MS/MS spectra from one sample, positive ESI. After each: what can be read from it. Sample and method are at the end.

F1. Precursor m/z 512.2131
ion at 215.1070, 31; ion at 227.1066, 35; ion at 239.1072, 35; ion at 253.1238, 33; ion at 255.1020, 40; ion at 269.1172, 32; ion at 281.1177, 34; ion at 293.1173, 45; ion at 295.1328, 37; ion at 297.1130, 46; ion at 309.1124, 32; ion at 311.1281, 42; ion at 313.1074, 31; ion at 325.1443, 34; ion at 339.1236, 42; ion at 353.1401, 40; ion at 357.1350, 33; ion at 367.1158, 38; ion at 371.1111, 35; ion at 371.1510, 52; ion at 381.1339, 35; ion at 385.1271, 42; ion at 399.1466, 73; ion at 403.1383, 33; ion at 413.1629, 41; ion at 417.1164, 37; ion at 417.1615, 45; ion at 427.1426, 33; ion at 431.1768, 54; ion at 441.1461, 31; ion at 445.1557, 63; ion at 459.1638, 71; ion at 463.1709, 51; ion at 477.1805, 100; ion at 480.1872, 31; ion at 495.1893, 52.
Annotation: Ion formula C24H34NO11+; adduct and structure open. RT = 5.3 min

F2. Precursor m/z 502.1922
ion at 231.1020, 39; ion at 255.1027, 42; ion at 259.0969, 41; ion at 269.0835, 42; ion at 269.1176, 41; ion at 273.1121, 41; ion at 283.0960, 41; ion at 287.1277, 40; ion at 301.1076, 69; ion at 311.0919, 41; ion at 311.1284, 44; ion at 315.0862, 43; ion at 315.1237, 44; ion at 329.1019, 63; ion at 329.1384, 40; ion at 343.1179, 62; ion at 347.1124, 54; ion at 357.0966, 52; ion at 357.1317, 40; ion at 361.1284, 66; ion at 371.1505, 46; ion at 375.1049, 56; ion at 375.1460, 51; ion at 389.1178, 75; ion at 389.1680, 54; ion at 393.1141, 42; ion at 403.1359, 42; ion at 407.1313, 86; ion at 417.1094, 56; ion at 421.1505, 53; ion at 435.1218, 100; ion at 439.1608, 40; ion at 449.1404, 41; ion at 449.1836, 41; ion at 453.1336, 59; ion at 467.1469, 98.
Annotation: Tentative composition C22H32NO12+. RT = 5.4 min

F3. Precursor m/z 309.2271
ion at 99.0809, 6 "C6H11O+"; ion at 115.0757, 4; ion at 117.0914, 100 "C6H13O2+"; ion at 119.0859, 4; ion at 133.1014, 4 "C10H13+"; ion at 145.1011, 5 "C11H13+"; ion at 147.0807, 4; ion at 157.1015, 5 "C12H13+"; ion at 159.0806, 4; ion at 159.1171, 5 "C12H15+"; ion at 161.0962, 6 "C11H13O+"; ion at 171.1171, 3; ion at 173.0963, 3; ion at 175.0755, 4; ion at 175.1120, 6; ion at 175.1332, 17 "C9H19O3+"; ion at 177.0912, 4; ion at 185.0963, 4; ion at 187.1117, 4; ion at 189.0910, 8; ion at 193.1438, 3; ion at 203.0696, 3; ion at 203.1066, 9; ion at 217.0849, 5; ion at 217.1213, 6; ion at 221.1151, 3; ion at 231.1011, 10; ion at 245.1166, 7; ion at 245.1533, 3; ion at 249.1136, 6; ion at 263.1278, 8; ion at 273.1135, 4; ion at 277.1160, 7; ion at 291.1248, 8; ion at 292.1550, 3; ion at 309.2245, 9.
Annotation: Tentative composition C15H33O6+. RT = 5.4 min.
Ranked candidates for C15H32O6 [M+H]+: 31% PPG (5), CC(O)COC(C)COC(C)COC(C)COC(C)CO; 12% CC(O)COC(C)COCC(C)OCC(C)OCC(C)O; 5% CCCOCC(O)COC(C)COC(C)COC(C)CO; 52% something else

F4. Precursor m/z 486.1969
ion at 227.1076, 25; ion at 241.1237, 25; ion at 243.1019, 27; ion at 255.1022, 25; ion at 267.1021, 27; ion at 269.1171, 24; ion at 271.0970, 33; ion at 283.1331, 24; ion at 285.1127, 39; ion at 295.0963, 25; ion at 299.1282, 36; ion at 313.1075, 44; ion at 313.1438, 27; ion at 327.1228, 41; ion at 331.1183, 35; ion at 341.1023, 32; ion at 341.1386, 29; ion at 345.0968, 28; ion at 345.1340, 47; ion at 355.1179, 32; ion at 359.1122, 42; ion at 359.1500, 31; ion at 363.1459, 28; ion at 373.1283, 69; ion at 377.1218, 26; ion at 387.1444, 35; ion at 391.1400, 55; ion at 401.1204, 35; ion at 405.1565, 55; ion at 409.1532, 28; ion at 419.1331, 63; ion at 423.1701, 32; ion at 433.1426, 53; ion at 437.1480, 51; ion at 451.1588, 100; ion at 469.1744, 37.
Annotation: C22H32NO11+; most likely C22H28O11 as [M+NH4]+. No structure assigned. RT = 5.2 min

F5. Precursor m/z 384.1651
ion at 157.1009, 17 "C12H13+"; ion at 173.0958, 16 "C12H13O+"; ion at 201.0912, 18 "C13H13O2+"; ion at 203.1066, 16 "C13H15O2+"; ion at 215.1069, 24 "C14H15O2+"; ion at 217.1223, 17 "C14H17O2+"; ion at 229.0862, 19; ion at 229.1221, 20; ion at 243.1020, 25 "C15H15O3+"; ion at 243.1383, 17 "C16H19O2+"; ion at 245.1169, 17; ion at 257.1175, 22 "C16H17O3+"; ion at 261.1124, 27 "C15H17O4+"; ion at 271.0966, 23 "C16H15O4+"; ion at 275.1279, 31 "C16H19O4+"; ion at 285.1124, 20 "C17H17O4+"; ion at 285.1487, 20; ion at 289.1075, 41 "C16H17O5+"; ion at 292.1191, 16 "C15H18NO5+"; ion at 303.1227, 50 "C17H19O5+"; ion at 303.1590, 32; ion at 306.1349, 17 "C16H20NO5+"; ion at 307.1184, 26 "C16H19O6+"; ion at 317.1017, 30; ion at 321.1333, 52 "C17H21O6+"; ion at 321.1701, 16; ion at 331.1171, 37; ion at 331.1544, 39; ion at 335.1118, 42; ion at 349.1279, 100; ion at 349.1656, 47; ion at 352.1403, 27 "C17H22NO7+"; ion at 366.1552, 19 "C18H24NO7+"; ion at 367.1389, 84 "C18H23O8+"; ion at 367.1768, 29; ion at 384.1653, 28 "C18H26NO8+ (precursor)".
Annotation: Ion formula C18H26NO8+; adduct and structure open. RT = 5.1 min

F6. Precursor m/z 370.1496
ion at 189.0910, 31 "C12H13O2+"; ion at 201.0915, 20 "C13H13O2+"; ion at 203.1069, 23 "C13H15O2+"; ion at 215.1070, 23 "C14H15O2+"; ion at 229.0865, 22 "C14H13O3+"; ion at 229.1222, 31 "C15H17O2+"; ion at 231.1019, 19 "C14H15O3+"; ion at 233.1172, 19 "C14H17O3+"; ion at 243.1381, 21 "C16H19O2+"; ion at 247.0960, 23; ion at 247.1339, 19 "C15H19O3+"; ion at 257.1176, 26 "C16H17O3+"; ion at 261.1134, 28 "C15H17O4+"; ion at 271.1335, 28; ion at 275.0921, 33 "C15H15O5+"; ion at 275.1282, 32 "C16H19O4+"; ion at 278.1035, 22 "C14H16NO5+"; ion at 289.1078, 34 "C16H17O5+"; ion at 289.1440, 57; ion at 292.1195, 25 "C15H18NO5+"; ion at 293.1031, 23 "C15H17O6+"; ion at 307.1185, 43 "C16H19O6+"; ion at 307.1549, 31; ion at 310.1300, 19 "C15H20NO6+"; ion at 317.1023, 21 "C17H17O6+"; ion at 317.1391, 47; ion at 320.1143, 20 "C16H18NO6+"; ion at 321.0974, 26 "C16H17O7+"; ion at 321.1369, 19; ion at 335.1126, 62 "C17H19O7+"; ion at 335.1497, 100; ion at 338.1213, 40; ion at 352.1390, 25 "C17H22NO7+"; ion at 353.1235, 60 "C17H21O8+"; ion at 353.1608, 67; ion at 370.1511, 29 "C17H24NO8+ (precursor)".
Annotation: Ion formula C17H24NO8+; adduct and structure open. RT = 5.0 min

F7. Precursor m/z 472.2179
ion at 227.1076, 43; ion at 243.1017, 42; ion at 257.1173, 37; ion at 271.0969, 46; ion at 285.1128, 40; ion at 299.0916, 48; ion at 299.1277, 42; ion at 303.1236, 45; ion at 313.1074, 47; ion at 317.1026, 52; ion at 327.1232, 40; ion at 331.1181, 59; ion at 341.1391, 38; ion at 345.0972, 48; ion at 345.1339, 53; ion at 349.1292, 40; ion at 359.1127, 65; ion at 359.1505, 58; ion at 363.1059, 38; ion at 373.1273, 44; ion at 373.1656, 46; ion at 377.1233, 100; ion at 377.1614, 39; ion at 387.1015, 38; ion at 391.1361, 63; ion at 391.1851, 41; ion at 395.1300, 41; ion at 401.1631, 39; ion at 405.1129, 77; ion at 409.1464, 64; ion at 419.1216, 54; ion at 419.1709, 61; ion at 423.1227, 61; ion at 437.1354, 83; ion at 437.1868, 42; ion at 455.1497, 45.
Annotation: Ion formula C22H34NO10+; adduct and structure open. RT = 5.1 min

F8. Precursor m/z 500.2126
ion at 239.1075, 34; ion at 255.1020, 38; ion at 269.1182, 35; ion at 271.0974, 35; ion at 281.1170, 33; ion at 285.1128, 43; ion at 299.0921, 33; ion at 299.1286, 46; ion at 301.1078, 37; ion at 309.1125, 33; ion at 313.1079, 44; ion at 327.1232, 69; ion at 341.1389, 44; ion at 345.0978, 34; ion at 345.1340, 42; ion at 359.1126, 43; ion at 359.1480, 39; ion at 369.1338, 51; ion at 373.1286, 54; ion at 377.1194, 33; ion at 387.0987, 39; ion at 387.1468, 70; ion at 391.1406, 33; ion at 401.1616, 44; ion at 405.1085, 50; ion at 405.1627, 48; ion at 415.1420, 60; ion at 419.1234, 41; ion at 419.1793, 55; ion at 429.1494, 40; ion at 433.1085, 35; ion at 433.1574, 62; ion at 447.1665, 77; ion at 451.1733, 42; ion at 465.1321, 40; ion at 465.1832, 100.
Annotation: Tentative composition C23H34NO11+. RT = 5.3 min

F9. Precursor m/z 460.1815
ion at 201.0909, 33 "C13H13O2+"; ion at 215.1063, 32; ion at 217.0854, 44; ion at 229.0868, 32 "C14H13O3+"; ion at 231.1017, 35 "C14H15O3+"; ion at 243.1020, 32 "C15H15O3+"; ion at 259.0967, 50; ion at 273.1128, 35; ion at 287.0920, 55; ion at 287.1284, 32 "C17H19O4+"; ion at 291.1230, 35 "C16H19O5+"; ion at 301.1078, 46 "C17H17O5+"; ion at 305.1026, 50; ion at 315.0863, 35 "C17H15O6+"; ion at 315.1233, 37 "C18H19O5+"; ion at 319.1183, 61 "C17H19O6+"; ion at 329.1020, 41 "C18H17O6+"; ion at 329.1393, 40 "C19H21O5+"; ion at 333.0968, 50 "C17H17O7+"; ion at 333.1339, 43 "C18H21O6+"; ion at 337.1283, 33 "C17H21O7+"; ion at 347.1129, 87 "C18H19O7+"; ion at 347.1501, 36 "C19H23O6+"; ion at 361.1282, 45 "C19H21O7+"; ion at 365.1236, 81 "C18H21O8+"; ion at 375.1041, 46; ion at 379.1392, 77 "C19H23O8+"; ion at 383.1335, 36 "C18H23O9+"; ion at 389.1644, 37; ion at 393.1146, 71; ion at 397.1479, 55; ion at 407.1273, 75; ion at 407.1739, 35; ion at 411.1259, 61; ion at 425.1394, 100; ion at 443.1497, 36.
Annotation: C20H30NO11+; most likely C20H26O11 as [M+NH4]+. No structure assigned. RT = 4.9 min

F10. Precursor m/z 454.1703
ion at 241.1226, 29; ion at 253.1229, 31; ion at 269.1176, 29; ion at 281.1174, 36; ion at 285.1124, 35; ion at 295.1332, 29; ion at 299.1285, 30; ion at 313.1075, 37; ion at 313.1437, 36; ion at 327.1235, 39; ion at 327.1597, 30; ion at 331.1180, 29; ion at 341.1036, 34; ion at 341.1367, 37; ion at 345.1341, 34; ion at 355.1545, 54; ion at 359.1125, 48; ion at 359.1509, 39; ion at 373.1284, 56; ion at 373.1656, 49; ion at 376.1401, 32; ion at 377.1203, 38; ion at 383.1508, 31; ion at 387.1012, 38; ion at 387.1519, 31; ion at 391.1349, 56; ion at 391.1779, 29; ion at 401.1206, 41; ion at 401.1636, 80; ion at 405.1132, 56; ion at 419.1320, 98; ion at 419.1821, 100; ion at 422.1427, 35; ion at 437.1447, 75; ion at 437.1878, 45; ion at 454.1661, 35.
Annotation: Tentative composition C21H28NO10+. This scan alone may not settle the call. RT = 4.9 min

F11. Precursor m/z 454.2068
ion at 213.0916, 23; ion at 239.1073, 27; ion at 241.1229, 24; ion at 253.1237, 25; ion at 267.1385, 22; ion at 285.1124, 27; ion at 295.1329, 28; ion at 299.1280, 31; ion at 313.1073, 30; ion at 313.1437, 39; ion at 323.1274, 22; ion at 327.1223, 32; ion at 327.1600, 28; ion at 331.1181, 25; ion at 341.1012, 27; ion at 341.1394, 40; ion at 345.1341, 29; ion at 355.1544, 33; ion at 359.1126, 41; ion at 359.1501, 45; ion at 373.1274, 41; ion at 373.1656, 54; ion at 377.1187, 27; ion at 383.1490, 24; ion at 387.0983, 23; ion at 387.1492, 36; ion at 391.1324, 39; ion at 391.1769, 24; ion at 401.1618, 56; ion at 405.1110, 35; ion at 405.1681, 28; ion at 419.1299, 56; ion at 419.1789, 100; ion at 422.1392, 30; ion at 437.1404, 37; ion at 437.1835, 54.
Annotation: C22H32NO9+; most likely C22H28O9 as [M+NH4]+. No structure assigned. RT = 5.2 min

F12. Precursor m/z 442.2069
ion at 215.1065, 37 "C14H15O2+"; ion at 241.1231, 35 "C16H17O2+"; ion at 255.1018, 36; ion at 257.1171, 32; ion at 269.1177, 38; ion at 273.1129, 39; ion at 283.1334, 38 "C18H19O3+"; ion at 287.0922, 37; ion at 287.1281, 44; ion at 297.1126, 33 "C18H17O4+"; ion at 301.1077, 56; ion at 301.1440, 48 "C18H21O4+"; ion at 311.1284, 36 "C19H19O4+"; ion at 315.1232, 40 "C18H19O5+"; ion at 319.1181, 40; ion at 329.1022, 50 "C18H17O6+"; ion at 329.1393, 69 "C19H21O5+"; ion at 333.1338, 41 "C18H21O6+"; ion at 343.1547, 43 "C20H23O5+"; ion at 347.1129, 72 "C18H19O7+"; ion at 347.1502, 55 "C19H23O6+"; ion at 357.1342, 36 "C20H21O6+"; ion at 361.1282, 63 "C19H21O7+"; ion at 361.1659, 52 "C20H25O6+"; ion at 365.1239, 36 "C18H21O8+"; ion at 375.1074, 52; ion at 375.1454, 52 "C20H23O7+"; ion at 379.1390, 60 "C19H23O8+"; ion at 389.1218, 40; ion at 389.1606, 64 "C21H25O7+"; ion at 393.1184, 70; ion at 393.1575, 33 "C20H25O8+"; ion at 407.1332, 100; ion at 407.1720, 89 "C21H27O8+"; ion at 425.1436, 57; ion at 425.1853, 38.
Annotation: C21H32NO9+; most likely C21H28O9 as [M+NH4]+. No structure assigned. RT = 5.3 min

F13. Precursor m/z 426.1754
ion at 199.1117, 18 "C14H15O+"; ion at 211.1116, 18 "C15H15O+"; ion at 215.1067, 18 "C14H15O2+"; ion at 225.0922, 18 "C15H13O2+"; ion at 227.1072, 20 "C15H15O2+"; ion at 229.1224, 19 "C15H17O2+"; ion at 239.1073, 20; ion at 241.1226, 21 "C16H17O2+"; ion at 243.1016, 24 "C15H15O3+"; ion at 257.1173, 25 "C16H17O3+"; ion at 271.0965, 26; ion at 271.1329, 21 "C17H19O3+"; ion at 285.1124, 37 "C17H17O4+"; ion at 285.1485, 19 "C18H21O3+"; ion at 299.1281, 30 "C18H19O4+"; ion at 303.1234, 26 "C17H19O5+"; ion at 313.1073, 35 "C18H17O5+"; ion at 313.1436, 21 "C19H21O4+"; ion at 317.1389, 29 "C18H21O5+"; ion at 327.1229, 26 "C19H19O5+"; ion at 327.1596, 24; ion at 331.1179, 54 "C18H19O6+"; ion at 345.1334, 57 "C19H21O6+"; ion at 345.1707, 28; ion at 349.1302, 35 "C18H21O7+"; ion at 359.1124, 34 "C19H19O7+"; ion at 363.1443, 51 "C19H23O7+"; ion at 373.1276, 49; ion at 373.1656, 36; ion at 376.1402, 19 "C19H22NO7+"; ion at 377.1230, 42 "C19H21O8+"; ion at 391.1386, 100; ion at 391.1777, 36; ion at 394.1513, 30 "C19H24NO8+"; ion at 408.1682, 23 "C20H26NO8+"; ion at 409.1470, 85.
Annotation: Ion formula C20H28NO9+; adduct and structure open. RT = 5.1 min

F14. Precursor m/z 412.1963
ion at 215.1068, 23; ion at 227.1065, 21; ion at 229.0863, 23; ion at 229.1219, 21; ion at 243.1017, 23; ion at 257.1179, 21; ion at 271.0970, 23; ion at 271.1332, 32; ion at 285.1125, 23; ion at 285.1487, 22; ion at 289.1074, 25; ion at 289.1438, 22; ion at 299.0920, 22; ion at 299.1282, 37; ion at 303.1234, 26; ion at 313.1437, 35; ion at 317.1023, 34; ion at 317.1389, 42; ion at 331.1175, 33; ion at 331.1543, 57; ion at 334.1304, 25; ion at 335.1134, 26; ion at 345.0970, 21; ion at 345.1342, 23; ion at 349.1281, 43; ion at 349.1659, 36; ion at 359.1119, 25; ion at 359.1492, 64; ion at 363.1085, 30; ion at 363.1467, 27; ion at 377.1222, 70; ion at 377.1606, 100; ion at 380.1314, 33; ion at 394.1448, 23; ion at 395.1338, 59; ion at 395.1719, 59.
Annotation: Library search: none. Formula: undetermined. Mass differences fit NH3 to 395.1719, H2O + NH3 to 377.1606. RT = 5.1 min

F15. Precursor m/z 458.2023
ion at 217.0866, 28 "C13H13O3+"; ion at 239.1079, 27 "C16H15O2+"; ion at 243.1017, 30 "C15H15O3+"; ion at 257.0812, 27; ion at 257.1173, 33; ion at 271.0976, 30; ion at 271.1333, 33; ion at 285.1129, 39; ion at 289.1078, 32; ion at 299.1285, 37 "C18H19O4+"; ion at 303.0871, 29; ion at 303.1235, 38; ion at 313.1076, 29 "C18H17O5+"; ion at 317.1027, 35; ion at 317.1392, 43 "C18H21O5+"; ion at 327.1236, 36 "C19H19O5+"; ion at 331.1183, 41 "C18H19O6+"; ion at 345.1340, 63 "C19H21O6+"; ion at 349.1291, 40 "C18H21O7+"; ion at 359.1499, 43 "C20H23O6+"; ion at 363.1077, 54 "C18H19O8+"; ion at 363.1448, 52 "C19H23O7+"; ion at 373.1295, 38 "C20H21O7+"; ion at 377.1224, 37; ion at 377.1608, 60 "C20H25O7+"; ion at 387.1418, 33; ion at 391.1010, 37; ion at 391.1404, 55 "C20H23O8+"; ion at 395.1274, 39; ion at 405.1563, 75 "C21H25O8+"; ion at 409.1129, 37; ion at 409.1600, 42; ion at 423.1227, 37; ion at 423.1724, 100; ion at 441.1376, 28; ion at 458.2073, 40 "C21H32NO10+ (precursor)".
Annotation: C21H32NO10+; most likely C21H28O10 as [M+NH4]+. No structure assigned. RT = 5.1 min

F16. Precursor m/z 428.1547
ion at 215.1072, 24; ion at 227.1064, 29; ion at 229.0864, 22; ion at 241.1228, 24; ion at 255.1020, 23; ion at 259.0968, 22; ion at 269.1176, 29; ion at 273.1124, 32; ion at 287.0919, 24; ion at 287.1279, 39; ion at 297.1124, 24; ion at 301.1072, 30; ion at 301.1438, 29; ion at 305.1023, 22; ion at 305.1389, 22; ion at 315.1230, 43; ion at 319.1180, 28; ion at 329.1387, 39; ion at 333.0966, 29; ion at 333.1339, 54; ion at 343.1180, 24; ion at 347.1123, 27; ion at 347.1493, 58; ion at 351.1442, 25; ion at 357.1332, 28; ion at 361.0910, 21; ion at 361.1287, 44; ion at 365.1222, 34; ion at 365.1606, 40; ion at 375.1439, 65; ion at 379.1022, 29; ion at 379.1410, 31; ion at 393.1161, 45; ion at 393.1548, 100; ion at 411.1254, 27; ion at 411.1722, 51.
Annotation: Tentative composition C19H26NO10+. RT = 4.9 min

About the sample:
Source given for the study: environmental samples
Instrument: Q Exactive
Preparation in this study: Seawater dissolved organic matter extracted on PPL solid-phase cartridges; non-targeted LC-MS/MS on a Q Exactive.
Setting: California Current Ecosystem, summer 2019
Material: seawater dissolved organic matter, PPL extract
Extract: PPL solid-phase extraction
Data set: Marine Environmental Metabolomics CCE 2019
